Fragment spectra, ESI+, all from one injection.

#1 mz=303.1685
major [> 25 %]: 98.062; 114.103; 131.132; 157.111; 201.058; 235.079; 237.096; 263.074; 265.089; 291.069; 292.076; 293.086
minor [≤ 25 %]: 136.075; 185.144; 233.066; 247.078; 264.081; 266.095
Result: Losses from the precursor: C6H10O4 to 157.111. Low-mass fragments fit 131.132 C5H15N4+. It comes off at 217 s.

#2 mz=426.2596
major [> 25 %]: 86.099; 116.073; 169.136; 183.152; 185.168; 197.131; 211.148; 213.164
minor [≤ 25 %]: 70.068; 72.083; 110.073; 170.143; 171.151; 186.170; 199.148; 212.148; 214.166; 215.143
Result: Low-mass fragments fit 169.136 C9H17N2O+, 116.073 C5H10NO2+. It comes off at 219 s.

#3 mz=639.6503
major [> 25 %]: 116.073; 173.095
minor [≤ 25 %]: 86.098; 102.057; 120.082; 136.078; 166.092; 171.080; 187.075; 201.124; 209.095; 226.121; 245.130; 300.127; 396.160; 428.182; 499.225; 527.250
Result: Low-mass fragments fit 120.082 C8H10N+, 86.098 C5H12N+. It comes off at 221 s.

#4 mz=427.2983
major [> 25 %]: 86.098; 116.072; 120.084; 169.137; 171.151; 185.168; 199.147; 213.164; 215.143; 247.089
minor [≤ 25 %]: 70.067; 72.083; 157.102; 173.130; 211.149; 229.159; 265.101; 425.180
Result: C21H39N4O5+; most likely C21H38N4O5 as [M+H]+. No structure assigned. Confidence 0.95. It comes off at 223 s.
Assigned peaks: 215.143 C15H19O+; 213.164 C16H21+; 211.149 C16H19+; 199.147 C10H19N2O2+; 173.130 C8H17N2O2+; 171.151 C9H19N2O+; 157.102 C12H13+; 116.072 C5H10NO2+; 86.098 C5H12N+; 70.067 C4H8N+

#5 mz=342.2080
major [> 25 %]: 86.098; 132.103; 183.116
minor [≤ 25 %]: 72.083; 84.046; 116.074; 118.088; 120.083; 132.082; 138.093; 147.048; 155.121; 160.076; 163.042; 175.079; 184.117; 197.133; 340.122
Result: Low-mass fragments fit 132.082 C9H10N+, 118.088 C5H12NO2+, 86.098 C5H12N+, 84.046 C4H6NO+. Possible markers: 86.098 (leucine or isoleucine immonium), 84.046 (glutamate or glutamine fragment). It comes off at 223 s.

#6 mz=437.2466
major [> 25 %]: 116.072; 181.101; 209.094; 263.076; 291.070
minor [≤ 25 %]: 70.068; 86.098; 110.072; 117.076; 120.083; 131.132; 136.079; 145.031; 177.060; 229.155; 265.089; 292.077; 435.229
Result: Low-mass fragments fit 120.083 C8H10N+, 116.072 C5H10NO2+, 86.098 C5H12N+. Possible markers: 86.098 (leucine or isoleucine immonium). It comes off at 224 s.

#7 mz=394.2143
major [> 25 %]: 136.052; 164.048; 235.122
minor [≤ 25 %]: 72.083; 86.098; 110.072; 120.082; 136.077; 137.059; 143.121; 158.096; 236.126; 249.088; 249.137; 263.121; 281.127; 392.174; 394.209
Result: Low-mass fragments fit 120.082 C8H10N+, 86.098 C5H12N+. Possible markers: 86.098 (leucine or isoleucine immonium). It comes off at 224 s.

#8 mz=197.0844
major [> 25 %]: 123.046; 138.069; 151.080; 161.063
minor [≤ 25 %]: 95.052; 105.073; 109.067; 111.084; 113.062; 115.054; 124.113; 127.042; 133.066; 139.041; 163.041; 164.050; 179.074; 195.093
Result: Losses from the precursor: H2O to 179.074, 2 H2O to 161.063, CH2O2 to 151.080, C3H2O3 to 111.084. It comes off at 225 s.

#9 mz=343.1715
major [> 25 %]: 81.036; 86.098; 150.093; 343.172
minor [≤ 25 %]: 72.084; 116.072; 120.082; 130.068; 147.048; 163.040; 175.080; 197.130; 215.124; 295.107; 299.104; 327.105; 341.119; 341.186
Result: Low-mass fragments fit 120.082 C8H10N+, 116.072 C5H10NO2+, 86.098 C5H12N+. Possible markers: 86.098 (leucine or isoleucine immonium). It comes off at 227 s.

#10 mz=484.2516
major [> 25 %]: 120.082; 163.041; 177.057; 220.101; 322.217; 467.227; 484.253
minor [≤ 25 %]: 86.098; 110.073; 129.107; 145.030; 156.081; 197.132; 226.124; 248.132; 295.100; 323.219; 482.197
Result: Losses from the precursor: NH3 to 467.227. Low-mass fragments fit 120.082 C8H10N+, 86.098 C5H12N+. Possible markers: 120.082 (phenylalanine immonium), 86.098 (leucine or isoleucine immonium). Formula candidates: C23H38N3O6S+ 0.30. It comes off at 229 s.

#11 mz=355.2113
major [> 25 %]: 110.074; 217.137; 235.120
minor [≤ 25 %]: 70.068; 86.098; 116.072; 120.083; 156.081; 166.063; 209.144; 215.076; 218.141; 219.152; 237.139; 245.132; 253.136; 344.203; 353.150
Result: Low-mass fragments fit 120.083 C8H10N+, 116.072 C5H10NO2+, 86.098 C5H12N+. Possible markers: 120.083 (phenylalanine immonium), 86.098 (leucine or isoleucine immonium). It comes off at 229 s.

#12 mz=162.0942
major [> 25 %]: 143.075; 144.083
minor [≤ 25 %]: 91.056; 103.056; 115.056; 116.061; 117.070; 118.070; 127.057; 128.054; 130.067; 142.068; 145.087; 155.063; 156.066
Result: [M+H]+ of C10H11NO, probably Indole-3-ethanol, OCCc1c[nH]c2ccccc12. Likely class: Indoles and derivatives. Confidence 0.77. It comes off at 233 s.
Ranked candidates for C10H11NO [M+H]+: Indole-3-ethanol, OCCc1c[nH]c2ccccc12 77%; none of these 23%
Assigned peaks: 144.083 C10H10N+ (loss of H2O); 130.067 C9H8N+ indolylmethyl (quinolinium); 117.070 C9H9+ (loss of CH3NO); 115.056 C9H7+ (loss of CH5NO); 91.056 C7H7+ (loss of C3H5NO)

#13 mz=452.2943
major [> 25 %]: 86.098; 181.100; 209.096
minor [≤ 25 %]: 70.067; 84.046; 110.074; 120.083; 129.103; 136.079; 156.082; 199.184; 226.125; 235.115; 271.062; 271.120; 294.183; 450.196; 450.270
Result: Low-mass fragments fit 156.082 C11H10N+, 86.098 C5H12N+, 84.046 C4H6NO+, 70.067 C4H8N+. Possible markers: 86.098 (leucine or isoleucine immonium). It comes off at 236 s.

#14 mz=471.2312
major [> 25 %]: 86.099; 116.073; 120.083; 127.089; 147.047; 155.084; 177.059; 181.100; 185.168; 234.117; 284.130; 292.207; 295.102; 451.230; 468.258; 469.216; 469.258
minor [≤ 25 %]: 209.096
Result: The ion is C24H31N4O6+. A better scan would help confirm this. It comes off at 236 s.

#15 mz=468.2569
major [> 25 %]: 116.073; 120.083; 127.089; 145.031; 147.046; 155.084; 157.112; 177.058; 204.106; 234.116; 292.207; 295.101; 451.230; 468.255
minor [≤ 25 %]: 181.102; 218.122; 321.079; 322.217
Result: C26H34N3O5+; most likely C26H33N3O5 as [M+H]+. No structure assigned. Confidence 0.94. It comes off at 237 s.
Ranked candidates for C26H33N3O5 [M+H]+: COc1cc(C=CC(=O)N(CCCN)CCCCNC(=O)C=Cc2ccc(O)cc2)ccc1O 10%; COc1cc(C=CC(=O)NCCCCN(CCCN)C(=O)C=Cc2ccc(O)cc2)ccc1O 5%; COc1cc(C=CC(=O)N(CCCCN)CCCNC(=O)C=Cc2ccc(O)cc2)ccc1O 4%; COc1cc(C=CC(=O)NCCCN(CCCCN)C(=O)C=Cc2ccc(O)cc2)ccc1O 4%; none of these 77%
Assigned peaks: 468.255 C26H34N3O5+ precursor; 451.230 C26H31N2O5+ (loss of NH3); 295.101 C18H15O4+ (loss of C8H19N3O); 181.102 C14H13+; 155.084 C7H11N2O2+; 147.046 C9H7O2+; 127.089 C6H11N2O+; 116.073 C5H10NO2+

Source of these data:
Source given for the study: food fermentation metagenome
MS platform: maXis
Preparation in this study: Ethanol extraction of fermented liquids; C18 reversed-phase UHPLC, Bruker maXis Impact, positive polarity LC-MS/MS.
Sample: material: Beer; food ontology: complex; extract: ethanol; method: C18 RP-UHPLC, positive mode, maXis Impact; setting: beverage
Study: GFOP - Food - Plate3 fermentedLQ
Repository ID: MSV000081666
